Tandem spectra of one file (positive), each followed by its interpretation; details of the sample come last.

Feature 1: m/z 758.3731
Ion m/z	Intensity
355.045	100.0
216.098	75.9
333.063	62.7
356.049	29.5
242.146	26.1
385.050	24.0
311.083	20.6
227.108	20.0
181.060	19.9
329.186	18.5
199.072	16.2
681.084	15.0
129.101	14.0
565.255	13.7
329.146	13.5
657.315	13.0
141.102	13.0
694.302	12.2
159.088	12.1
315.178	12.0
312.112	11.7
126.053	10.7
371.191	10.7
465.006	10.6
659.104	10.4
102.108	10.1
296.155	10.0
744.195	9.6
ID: Formula: undetermined. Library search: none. Retention time: 229 s.

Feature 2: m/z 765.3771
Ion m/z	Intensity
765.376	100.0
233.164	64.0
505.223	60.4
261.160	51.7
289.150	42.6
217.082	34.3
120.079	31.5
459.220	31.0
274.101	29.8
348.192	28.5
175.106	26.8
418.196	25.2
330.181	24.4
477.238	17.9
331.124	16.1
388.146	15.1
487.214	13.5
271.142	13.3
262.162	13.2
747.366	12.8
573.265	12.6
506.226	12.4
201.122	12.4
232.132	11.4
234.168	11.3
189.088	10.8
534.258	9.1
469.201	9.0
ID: Mass differences fit H2O to 747.366. Formula: undetermined. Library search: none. Retention time: 185 s.

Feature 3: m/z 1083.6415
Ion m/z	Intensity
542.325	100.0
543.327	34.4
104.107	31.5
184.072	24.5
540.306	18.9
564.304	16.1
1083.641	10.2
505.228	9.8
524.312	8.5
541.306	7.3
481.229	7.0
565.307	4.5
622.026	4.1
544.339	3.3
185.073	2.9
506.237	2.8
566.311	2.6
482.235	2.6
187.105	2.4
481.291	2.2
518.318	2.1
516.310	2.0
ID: Best ion formula, uncertain: C56H97N2O14P2+. Much of the strong signal is not assigned to this ion. Retention time: 363 s.

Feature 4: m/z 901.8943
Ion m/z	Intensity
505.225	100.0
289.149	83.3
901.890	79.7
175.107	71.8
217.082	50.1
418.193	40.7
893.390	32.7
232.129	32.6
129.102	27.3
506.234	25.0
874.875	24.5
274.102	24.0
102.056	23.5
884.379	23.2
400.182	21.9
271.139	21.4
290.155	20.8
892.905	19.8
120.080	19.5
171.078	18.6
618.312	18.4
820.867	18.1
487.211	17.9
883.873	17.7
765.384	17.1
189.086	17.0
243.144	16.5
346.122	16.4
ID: Mass differences fit HCN to 874.875. By mass alone: 102.056 C4H8NO2+. Formula: undetermined. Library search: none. Retention time: 187 s.

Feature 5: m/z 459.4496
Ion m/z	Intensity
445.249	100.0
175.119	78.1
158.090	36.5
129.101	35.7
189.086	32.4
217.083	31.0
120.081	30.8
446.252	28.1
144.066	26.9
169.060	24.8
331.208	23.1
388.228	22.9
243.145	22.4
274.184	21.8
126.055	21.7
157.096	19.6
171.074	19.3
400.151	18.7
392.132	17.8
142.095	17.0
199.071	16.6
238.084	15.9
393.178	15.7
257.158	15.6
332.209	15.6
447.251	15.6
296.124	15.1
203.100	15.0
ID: Formula: undetermined. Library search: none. Retention time: 177 s.

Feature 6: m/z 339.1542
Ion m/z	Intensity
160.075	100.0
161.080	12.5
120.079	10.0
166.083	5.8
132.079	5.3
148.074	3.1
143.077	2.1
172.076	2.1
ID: Ion C16H23N2O6+, likely [M+H]+ of C16H22N2O6; structure open. Estimated probability 0.86. Retention time: 29 s.
Assigned peaks: 132.079: C9H10N+ | 160.075: C10H10NO+ (C6H13NO5 lost)
Possible structures for C16H22N2O6 [M+H]+ (probability): OCC1OC(NCCc2c[nH]c3ccc(O)cc23)C(O)C(O)C1O (in silico) (0.08) | O=CC(NCCc1c[nH]c2ccc(O)cc12)C(O)C(O)C(O)CO (in silico) (0.06) | Desoxyfructo-serotonin, O=C(CNCCc1c[nH]c2ccc(O)cc12)C(O)C(O)C(O)CO (0.03) | other (0.83)

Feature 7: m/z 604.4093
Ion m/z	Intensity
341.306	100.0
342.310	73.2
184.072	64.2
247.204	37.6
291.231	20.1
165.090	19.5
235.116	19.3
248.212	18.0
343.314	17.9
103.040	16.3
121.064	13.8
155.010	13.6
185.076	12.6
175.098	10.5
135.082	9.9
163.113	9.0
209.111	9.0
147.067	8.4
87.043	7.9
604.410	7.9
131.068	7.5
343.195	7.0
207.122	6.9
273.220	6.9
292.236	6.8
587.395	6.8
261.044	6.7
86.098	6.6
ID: By mass alone: 87.043 C4H7O2+, 86.098 C5H12N+. Formula: undetermined. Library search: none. Retention time: 421 s.

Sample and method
Sample origin: Mus musculus
MS platform: impact
Sample: material: caecum tissue; extract: methanol-water (1:1); health: colorectal cancer; method: C18 RP-UHPLC, Bruker Maxis Impact, positive ESI
Dataset: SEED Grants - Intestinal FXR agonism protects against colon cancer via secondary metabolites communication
